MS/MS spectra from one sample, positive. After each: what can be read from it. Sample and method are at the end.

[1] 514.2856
Big peaks [above 25% of base peak] at m/z 415.2183 [C18H31N4O7+ (loss of C5H9NO)] / 284.1239 [C12H18N3O5+] / 514.2875 [precursor] / 129.1021 [C6H13N2O+] / 183.1491 [C10H19N2O+] / 197.1282 [C10H17N2O2+] / 169.1334 [C9H17N2O+] / 383.1922 [C17H27N4O6+] / 229.1546 [C11H21N2O3+].
Mid-size peaks [5-25%] at m/z 211.1438 [C11H19N2O2+].
C23H40N5O8+; most likely C23H39N5O8 as [M+H]+. No structure assigned. Estimated probability 0.88. Retention time: 2.3 min.

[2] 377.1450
Big peaks [above 25% of base peak] at m/z 377.1452 [precursor] / 243.0874.
Mid-size peaks [5-25%] at m/z 359.1346 [C17H19N4O5+ (loss of H2O)].
Small peaks [below 5%] at m/z 244.0911 / 117.0544 / 313.1067 / 360.1378 / 172.0866.
[M+H]+ of C17H20N4O6, probably Riboflavin, Cc1cc2nc3c(=O)[nH]c(=O)nc-3n(CC(O)C(O)C(O)CO)c2cc1C. Class: Pteridines and derivatives. Estimated probability 0.90. Retention time: 2.3 min.
Ranked candidates for C17H20N4O6 [M+H]+: 90% Riboflavin, Cc1cc2nc3c(=O)[nH]c(=O)nc-3n(CC(O)C(O)C(O)CO)c2cc1C; 10% none of these

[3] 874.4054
Big peaks [above 25% of base peak] at m/z 535.2505.
Mid-size peaks [5-25%] at m/z 760.3613 / 323.1348 / 340.1616 / 269.1241 / 212.1027 [C9H14N3O3+] / 536.2533 / 226.1183 [C10H16N3O3+] / 517.2399 / 283.1397.
Best ion formula, uncertain: C38H56N11O13+. Estimated probability 0.61. Retention time: 2.3 min.

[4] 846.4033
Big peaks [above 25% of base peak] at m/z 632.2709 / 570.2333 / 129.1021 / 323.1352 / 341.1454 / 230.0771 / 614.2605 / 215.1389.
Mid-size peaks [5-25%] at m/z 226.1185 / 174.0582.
No formula scored well. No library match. Retention time: 2.3 min.

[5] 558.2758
Big peaks [above 25% of base peak] at m/z 245.1130 [C10H17N2O5+].
Mid-size peaks [5-25%] at m/z 129.1021 [C6H13N2O+] / 187.0713 [C7H11N2O4+] / 229.1546 [C11H21N2O3+] / 246.1163 / 183.0766 [C8H11N2O3+] / 286.1755 [C13H24N3O4+] / 514.1971.
Small peaks [below 5%] at m/z 110.0713 [C5H8N3+] / 102.0549.
C24H40N5O10+; most likely C24H39N5O10 as [M+H]+. No structure assigned. This scan alone may not settle the call. Estimated probability 0.72. Retention time: 2.3 min.
Ranked candidates for C24H39N5O10 [M+H]+: 8% CCC(C)C(NC(=O)C(NC(=O)C(N)CC(=O)O)C(C)C)C(=O)NC(CC(=O)O)C(=O)N1CCCC1C(=O)O (in silico); 3% CCC(C)C(N)C(=O)NC(C)C(=O)NC(CCC(=O)O)C(=O)NC(CCC(=O)O)C(=O)N1CCCC1C(=O)O; 89% none of these

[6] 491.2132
Big peaks [above 25% of base peak] at m/z 263.1388 [C14H19N2O3+] / 191.1177 [C11H15N2O+] / 215.1025 [C9H15N2O4+] / 120.0807 [C8H10N+] / 316.1652 [C17H22N3O3+] / 219.1126 [C12H15N2O2+].
Mid-size peaks [5-25%] at m/z 102.0549 [C4H8NO2+] / 169.0970 [C8H13N2O2+] / 197.0919 [C9H13N2O3+] / 129.1021 [C6H13N2O+].
Best ion formula, uncertain: C23H31N4O8+. Estimated probability 0.61. Retention time: 2.3 min.

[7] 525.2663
Big peaks [above 25% of base peak] at m/z 215.1026 [C9H15N2O4+] / 191.1177 [C11H15N2O+] / 219.1127 [C12H15N2O2+] / 120.0807 [C8H10N+] / 277.1181 [C14H17N2O4+].
Mid-size peaks [5-25%] at m/z 316.1653 [C17H22N3O3+] / 362.1706 [C18H24N3O5+] / 348.1551 [C17H22N3O5+] / 129.0657 [C5H9N2O2+] / 147.0763 [C5H11N2O3+].
Best ion formula, uncertain: C23H37N6O8+. This scan alone may not settle the call. Estimated probability 0.54. Retention time: 2.3 min.

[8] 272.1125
Big peaks [above 25% of base peak] at m/z 184.0967 [C9H14NO3+ (loss of C3H4O3)] / 212.0916 [C10H14NO4+ (loss of C2H4O2)] / 230.1022 [C10H16NO5+ (loss of C2H2O)].
Mid-size peaks [5-25%] at m/z 166.0862 [C9H12NO2+] / 138.0913 [C8H12NO+] / 136.0756 [C8H10NO+].
Small peaks [below 5%] at m/z 185.1000 / 272.1136 [precursor] / 213.0952 / 254.1384.
C12H18NO6+; most likely C12H17NO6 as [M+H]+. No structure assigned. Class: Carboxylic acids and derivatives. Estimated probability 0.79. Retention time: 2.3 min.

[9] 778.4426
Big peaks [above 25% of base peak] at m/z 453.2452 / 538.3343 / 566.3292 [C26H44N7O7+] / 213.1232 [C10H17N2O3+] / 340.1612 / 549.3029.
Mid-size peaks [5-25%] at m/z 226.1184 [C10H16N3O3+] / 425.2505 / 436.2184 / 567.3320.
[M+H]+ of C36H59N9O10; a weak lead is CCC(C)C(NC(=O)C(CC(N)=O)NC(=O)C(CCC(N)=O)NC(=O)C1CCCN1C(=O)C(N)CC(C)C)C(=O)N1CCCC1C(=O)N1CCCC1C(=O)O or something close to it. Class: Polypeptides. Estimated probability 0.51. Retention time: 2.4 min.
Ranked candidates for C36H59N9O10 [M+H]+: 26% CCC(C)C(NC(=O)C(CC(N)=O)NC(=O)C(CCC(N)=O)NC(=O)C1CCCN1C(=O)C(N)CC(C)C)C(=O)N1CCCC1C(=O)N1CCCC1C(=O)O; 74% none of these

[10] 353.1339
Big peaks [above 25% of base peak] at m/z 175.0864 [C10H11N2O+] / 309.1442 [C15H21N2O5+ (loss of CO2)] / 291.1336 [C15H19N2O4+ (loss of CH2O3)] / 335.1235 [C16H19N2O6+ (loss of H2O)].
Mid-size peaks [5-25%] at m/z 219.0763 [C11H11N2O3+ (*n1c(=O)c(C(=O)O)nc2cc(C)c(C)cc21)] / 353.1340 [precursor] / 147.0915 [C9H11N2+] / 189.1020 [C11H13N2O+] / 310.1473 / 217.0971 [C12H13N2O2+].
[M+H]+ of C16H20N2O7, probably Cc1cc2nc(C(=O)O)c(=O)n(CC(O)C(O)C(O)CO)c2cc1C. Class: Diazanaphthalenes. Estimated probability 0.70. Retention time: 2.4 min.
Ranked candidates for C16H20N2O7 [M+H]+: 70% Cc1cc2nc(C(=O)O)c(=O)n(CC(O)C(O)C(O)CO)c2cc1C; 30% none of these

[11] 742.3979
Big peaks [above 25% of base peak] at m/z 496.2761 / 397.2078 / 284.1238 [C12H18N3O5+] / 383.1921 / 742.3976 [precursor] / 468.2813 / 643.3292 [C28H47N6O11+ (loss of C5H9NO)] / 369.2129.
Mid-size peaks [5-25%] at m/z 595.3445 / 567.3496.
[M+H]+ of C33H55N7O12; a weak lead is CCC(C)C(NC(=O)C(CCC(=O)O)NC(=O)CNC(=O)C1CCCN1C(=O)C(N)C(C)C)C(=O)NC(C(=O)NC(CCC(=O)O)C(=O)O)C(C)C or something close to it. Estimated probability 0.52. Retention time: 2.4 min.
Ranked candidates for C33H55N7O12 [M+H]+: 52% CCC(C)C(NC(=O)C(CCC(=O)O)NC(=O)CNC(=O)C1CCCN1C(=O)C(N)C(C)C)C(=O)NC(C(=O)NC(CCC(=O)O)C(=O)O)C(C)C; 3% CC(C)CC(NC(=O)C(CCC(=O)O)NC(=O)CNC(=O)C1CCCN1C(=O)C(N)C(C)C)C(=O)NC(C(=O)NC(CCC(=O)O)C(=O)O)C(C)C (in silico); 45% none of these

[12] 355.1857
Big peaks [above 25% of base peak] at m/z 211.1440 [C11H19N2O2+] / 355.1860 [precursor] / 319.1650 [C17H23N2O4+ (loss of 2 H2O)] / 309.1806 [C16H25N2O4+ (loss of CH2O2)].
Mid-size peaks [5-25%] at m/z 337.1755 [C17H25N2O5+ (loss of H2O)] / 194.1174 [C11H16NO2+] / 212.1280 [C11H18NO3+] / 223.1440 [C12H19N2O2+] / 221.1284 [C12H17N2O2+] / 320.1683.
[M+H]+ of C17H26N2O6; a weak lead is CC(C)CC1C(=O)N2CCCC2C2(O)OC(C(=O)O)(C(C)C)C(=O)N12 or something close to it. Estimated probability 0.50. Retention time: 2.4 min.
Ranked candidates for C17H26N2O6 [M+H]+: 27% CC(C)CC1C(=O)N2CCCC2C2(O)OC(C(=O)O)(C(C)C)C(=O)N12; 73% none of these

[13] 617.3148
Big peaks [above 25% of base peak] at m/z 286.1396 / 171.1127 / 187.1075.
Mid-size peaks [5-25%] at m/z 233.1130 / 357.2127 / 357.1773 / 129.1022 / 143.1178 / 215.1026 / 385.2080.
No formula scored well. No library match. Retention time: 2.4 min.

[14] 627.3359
Big peaks [above 25% of base peak] at m/z 215.1389 [C10H19N2O3+] / 627.3346 [precursor] / 413.2027 [C18H29N4O7+] / 300.1187 [C12H18N3O6+] / 514.2499 [C22H36N5O9+] / 302.1708 [C13H24N3O5+].
Mid-size peaks [5-25%] at m/z 385.2079 / 213.0868 [C9H13N2O4+] / 183.1491 [C10H19N2O+] / 326.1708 [C15H24N3O5+].
C28H47N6O10+; most likely C28H46N6O10 as [M+H]+. No structure assigned. Estimated probability 0.81. Retention time: 2.4 min.

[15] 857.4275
Big peaks [above 25% of base peak] at m/z 615.2980 / 369.1768 / 468.2453 / 254.1497 [C12H20N3O3+].
Mid-size peaks [5-25%] at m/z 155.0814 [C7H11N2O2+] / 351.1663 / 616.3005 / 440.2503 / 323.1717 / 226.1544 [C11H20N3O2+].
C37H61N8O15+; most likely C37H60N8O15 as [M+H]+. No structure assigned. Estimated probability 0.79. Retention time: 2.4 min.

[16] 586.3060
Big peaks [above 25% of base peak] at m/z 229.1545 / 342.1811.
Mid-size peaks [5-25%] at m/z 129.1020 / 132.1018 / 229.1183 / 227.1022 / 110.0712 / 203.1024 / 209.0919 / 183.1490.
By mass alone: 110.0712 C5H8N3+. No formula scored well. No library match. Retention time: 2.4 min.

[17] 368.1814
Big peaks [above 25% of base peak] at m/z 368.1813 [precursor].
Mid-size peaks [5-25%] at m/z 235.1438 [C13H19N2O2+] / 207.1489 [C12H19N2O+].
Small peaks [below 5%] at m/z 213.1231 [C10H17N2O3+] / 253.1543 [C13H21N2O3+] / 350.1017 / 322.1070 / 116.0705 [C5H10NO2+] / 236.1475 / 327.1133.
Best ion formula, uncertain: C17H26N3O6+. Estimated probability 0.64. Retention time: 2.5 min.
Ranked candidates for C17H25N3O6 [M+H]+: 26% Tyr-Val-Ser, CC(C)C(NC(=O)C(N)Cc1ccc(O)cc1)C(=O)NC(CO)C(=O)O; 8% Val-Tyr-Ser, CC(C)C(N)C(=O)NC(Cc1ccc(O)cc1)C(=O)NC(CO)C(=O)O; 66% none of these

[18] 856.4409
Big peaks [above 25% of base peak] at m/z 397.2079 / 643.3293 / 284.1239 / 496.2762 / 369.2130.
Mid-size peaks [5-25%] at m/z 468.2813 / 644.3325 / 155.0814 [C7H11N2O2+] / 610.3194 / 478.2654.
C37H62N9O14+; most likely C37H61N9O14 as [M+H]+. No structure assigned. Class: Carboxylic acids and derivatives. Estimated probability 0.84. Retention time: 2.5 min.
Ranked candidates for C37H61N9O14 [M+H]+: 7% CCC(C)C(NC(=O)C(CCC(=O)O)NC(=O)CNC(=O)C1CCCN1C(=O)C(NC(=O)C(N)CC(N)=O)C(C)C)C(=O)NC(C(=O)NC(CCC(=O)O)C(=O)O)C(C)C (in silico); 4% CC(C)CC(NC(=O)C(CCC(=O)O)NC(=O)CNC(=O)C1CCCN1C(=O)C(NC(=O)C(N)CC(N)=O)C(C)C)C(=O)NC(C(=O)NC(CCC(=O)O)C(=O)O)C(C)C (in silico); 89% none of these

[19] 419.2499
Big peaks [above 25% of base peak] at m/z 201.1231 [C9H17N2O3+] / 173.1284 [C8H17N2O2+].
Mid-size peaks [5-25%] at m/z 219.1338 [C9H19N2O4+] / 300.1916 [C14H26N3O4+] / 255.1701 [C13H23N2O3+] / 202.1267.
Small peaks [below 5%] at m/z 174.1317 / 120.0654 / 157.1335 / 401.2390.
C18H35N4O7+; most likely C18H34N4O7 as [M+H]+. No structure assigned. Estimated probability 0.73. Retention time: 2.5 min.
Ranked candidates for C18H34N4O7 [M+H]+: 37% bisucaberin B, NCCCCCN(O)C(=O)CCC(=O)NCCCCCN(O)C(=O)CCC(=O)O; 63% none of these

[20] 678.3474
Big peaks [above 25% of base peak] at m/z 314.1708 / 294.1446 / 215.1027 / 472.2551 / 277.1183.
Mid-size peaks [5-25%] at m/z 286.1396 / 120.0808 [C8H10N+] / 385.2081 / 147.0764 [C5H11N2O3+] / 219.1128 [C12H15N2O2+].
Best ion formula, uncertain: C29H49N7NaO10+. This ion alone may not settle the call. Estimated probability 0.70. Retention time: 2.6 min.

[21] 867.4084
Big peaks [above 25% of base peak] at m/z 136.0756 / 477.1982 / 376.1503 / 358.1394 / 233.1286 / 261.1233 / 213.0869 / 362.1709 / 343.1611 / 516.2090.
No formula scored well. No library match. Retention time: 2.6 min.

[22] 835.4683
Big peaks [above 25% of base peak] at m/z 453.2819 / 720.4042 / 510.3028 / 835.4683 [precursor] / 226.1550 [C11H20N3O2+] / 692.4094 / 564.3140 / 546.3029.
Mid-size peaks [5-25%] at m/z 702.3942 / 129.1021 [C6H13N2O+].
Best ion formula, uncertain: C38H63N10O11+. Estimated probability 0.61. Retention time: 2.6 min.

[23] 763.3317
Big peaks [above 25% of base peak] at m/z 699.3350 / 244.1655 [C11H22N3O3+] / 763.3318 [precursor] / 345.1115 / 700.3386.
Mid-size peaks [5-25%] at m/z 226.1550 [C11H20N3O2+] / 129.1022 [C6H13N2O+] / 373.1067 / 492.1799 [C23H30N3O7S+] / 309.1079.
Best ion formula, uncertain: C35H51N6O11S+. Estimated probability 0.59. Retention time: 2.6 min.

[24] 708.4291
Big peaks [above 25% of base peak] at m/z 397.2444 / 213.1232 [C10H17N2O3+] / 496.3127 [C24H42N5O6+] / 478.3022 / 298.1759 / 296.1967 [C15H26N3O3+] / 197.1283 [C10H17N2O2+].
Mid-size peaks [5-25%] at m/z 468.3179 / 369.2494 / 379.2339.
Likely CC(C)C(NC(=O)C(NC(=O)C1CCCN1C(=O)C(N)C(C)O)C(C)C)C(=O)NC(C(=O)N1CCCC1C(=O)N1CCCC1C(=O)O)C(C)C or a close isomer (C34H57N7O9, [M+H]+). Class: Polypeptides. Estimated probability 0.80. Retention time: 2.6 min.
Ranked candidates for C34H57N7O9 [M+H]+: 80% CC(C)C(NC(=O)C(NC(=O)C1CCCN1C(=O)C(N)C(C)O)C(C)C)C(=O)NC(C(=O)N1CCCC1C(=O)N1CCCC1C(=O)O)C(C)C; 20% none of these

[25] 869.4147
Big peaks [above 25% of base peak] at m/z 301.1869 / 470.1669.
Mid-size peaks [5-25%] at m/z 159.0917 [C10H11N2+] / 442.1721 / 204.1343 [C8H18N3O3+] / 869.4141 [precursor] / 129.1022 [C6H13N2O+] / 147.1127 [C6H15N2O2+] / 302.1902 / 400.2555.
Best ion formula, uncertain: C40H57N10O12+. Estimated probability 0.68. Retention time: 2.7 min.
Ranked candidates for C40H56N10O12 [M+H]+: 13% CC(C)C(NC(=O)C(Cc1c[nH]c2ccccc12)NC(=O)CNC(=O)C(CC(=O)O)NC(=O)C1CCC(=O)N1)C(=O)N1CCCC1C(=O)NCC(=O)NC(CCCCN)C(=O)O (in silico); 87% none of these

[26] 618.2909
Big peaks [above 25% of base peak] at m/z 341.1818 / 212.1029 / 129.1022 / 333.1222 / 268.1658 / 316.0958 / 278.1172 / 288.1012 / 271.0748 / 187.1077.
No formula scored well. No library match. Retention time: 2.7 min.

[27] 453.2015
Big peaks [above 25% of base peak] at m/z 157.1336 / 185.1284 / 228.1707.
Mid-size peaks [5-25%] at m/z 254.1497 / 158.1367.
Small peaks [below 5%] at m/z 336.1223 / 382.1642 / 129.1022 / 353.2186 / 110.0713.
By mass alone: 157.1336 C8H17N2O+. Formula candidates: C17H33N4O8S+, score 0.29. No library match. Retention time: 2.7 min.

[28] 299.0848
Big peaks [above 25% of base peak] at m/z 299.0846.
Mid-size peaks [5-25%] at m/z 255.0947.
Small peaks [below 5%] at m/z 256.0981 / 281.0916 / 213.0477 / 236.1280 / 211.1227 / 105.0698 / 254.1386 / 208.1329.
Mass differences fit CO2 to 255.0947. Formula candidates: C16H15N2O2S+, score 0.55; C10H16N2NaO7+, score 0.13. If right, neutral C16H14N2O2S, [M+H]+. Under C16H15N2O2S+: fragments: 255.0947 C15H15N2S+, 213.0477 C12H9N2S+. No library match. Retention time: 2.7 min.

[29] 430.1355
Big peaks [above 25% of base peak] at m/z 430.1356 [precursor] / 296.0777.
Mid-size peaks [5-25%] at m/z 412.1250 [C19H18N5O6+ (loss of H2O)].
Small peaks [below 5%] at m/z 297.0811 / 188.0704 [C11H10NO2+] / 129.1022 [C6H13N2O+] / 229.1547 / 120.0806 / 411.1758 / 116.0705.
Tentatively O=c1[nH]c(=O)c2nc(-c3c[nH]c4ccccc34)c(=O)n(CC(O)C(O)C(O)CO)c2[nH]1 (C19H19N5O7, [M+H]+). Class: Pteridines and derivatives. Estimated probability 0.59. Retention time: 2.7 min.
Ranked candidates for C19H19N5O7 [M+H]+: 59% O=c1[nH]c(=O)c2nc(-c3c[nH]c4ccccc34)c(=O)n(CC(O)C(O)C(O)CO)c2[nH]1; 41% none of these

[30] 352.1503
Big peaks [above 25% of base peak] at m/z 352.1494 [precursor] / 253.1294 / 175.0866 [C10H11N2O+] / 218.0925 [C11H12N3O2+] / 291.1339 [C15H19N2O4+ (loss of CH3NO2)] / 309.1444 [C15H21N2O5+ (loss of HNCO)] / 335.1238 [C16H19N2O6+ (loss of NH3)].
Mid-size peaks [5-25%] at m/z 219.0764 [C11H11N2O3+] / 334.1412 [C16H20N3O5+ (loss of H2O)] / 158.1176 [C8H16NO2+].
Composition C16H22N3O6+; not identified further. Estimated probability 1.00. Retention time: 2.8 min.

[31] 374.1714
Big peaks [above 25% of base peak] at m/z 166.0862 [C9H12NO2+] / 120.0807 [C8H10N+] / 181.0970 [C9H13N2O2+] / 209.0920 [C10H13N2O3+].
Mid-size peaks [5-25%] at m/z 132.1018 [C6H14NO2+] / 356.2177 / 197.1283 [C10H17N2O2+] / 263.1389 [C14H19N2O3+].
Small peaks [below 5%] at m/z 167.0894 / 182.1006.
C19H24N3O5+; most likely C19H23N3O5 as [M+H]+. No structure assigned. Estimated probability 0.76. Retention time: 2.8 min.
Ranked candidates for C19H23N3O5 [M+H]+: 12% O=C1CCC(C(=O)N2CCCC2C(=O)NC(Cc2ccccc2)C(=O)O)N1 (in silico); 5% O=C1CCC(C(=O)NC(Cc2ccccc2)C(=O)N2CCCC2C(=O)O)N1; 83% none of these

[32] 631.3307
Big peaks [above 25% of base peak] at m/z 300.1551 [C13H22N3O5+].
Mid-size peaks [5-25%] at m/z 187.1075 [C8H15N2O3+] / 371.2285 / 233.1130 [C9H17N2O5+] / 185.1283 [C9H17N2O2+] / 157.1334 [C8H17N2O+] / 286.1396 [C12H20N3O5+] / 399.2235 / 173.0919 [C7H13N2O3+] / 357.1767.
Best ion formula, uncertain: C27H47N6O11+. This scan alone may not settle the call. Estimated probability 0.77. Retention time: 2.8 min.

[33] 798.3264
Big peaks [above 25% of base peak] at m/z 798.3273 [precursor].
Mid-size peaks [5-25%] at m/z 459.1847 / 711.2956 / 780.3161 [C35H47N7NaO12+ (loss of H2O)].
Small peaks [below 5%] at m/z 736.3259 [C34H47N7NaO10+ (loss of CH2O3)] / 781.3150 / 460.1904 / 433.1690 / 441.1738 / 229.1543 [C11H21N2O3+].
C35H49N7NaO13+; most likely C35H49N7O13 as [M+Na]+. No structure assigned. Class: Polypeptides. This ion alone may not settle the call. Estimated probability 0.89. Retention time: 2.8 min.

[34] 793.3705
Big peaks [above 25% of base peak] at m/z 203.1025 [C8H15N2O4+] / 411.1873 / 340.1502 / 383.1924.
Mid-size peaks [5-25%] at m/z 136.0756 [C8H10NO+] / 225.1233 [C11H17N2O3+] / 366.1658 / 412.1907 / 197.1283 [C10H17N2O2+] / 204.1060.
C35H53N8O13+; most likely C35H49N7O13 as [M+NH4]+. No structure assigned. Estimated probability 0.74. Retention time: 2.8 min.

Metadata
Organism: Streptomyces sp.
Instrument: Q Exactive
Study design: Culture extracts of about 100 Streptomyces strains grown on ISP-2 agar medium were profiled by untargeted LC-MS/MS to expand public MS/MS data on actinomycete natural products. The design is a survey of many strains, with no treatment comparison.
Medium: ISP-2 agar
Material: culture extract
Method: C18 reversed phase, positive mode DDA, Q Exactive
Time: 14 days
Extract: methanol
Title: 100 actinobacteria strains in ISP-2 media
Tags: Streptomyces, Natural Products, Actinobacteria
